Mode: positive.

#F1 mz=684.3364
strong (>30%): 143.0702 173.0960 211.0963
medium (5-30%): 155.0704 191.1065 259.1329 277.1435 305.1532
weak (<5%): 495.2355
Candidate ion formulas, none certain: C37H50NO11+, score 0.54. Under C37H50NO11+: fragments: 305.1532 C21H21O2+, 277.1435 C16H21O4+, 259.1329 C16H19O3+, 211.0963 C11H15O4+, 191.1065 C12H15O2+, 173.0960 C12H13O+, 155.0704 C8H11O3+, 143.0702 C7H11O3+. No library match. Retention 6.1 min.

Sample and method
Sample origin: Homo sapiens
Mass spectrometer: Q Exactive
Preparation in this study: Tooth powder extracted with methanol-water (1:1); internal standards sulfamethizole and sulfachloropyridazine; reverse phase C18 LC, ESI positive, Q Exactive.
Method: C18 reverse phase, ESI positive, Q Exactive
Clinical group: no disease reported
Material: tooth powder
Extract: methanol-water (1:1)
Dataset: phase2 1000 teeth
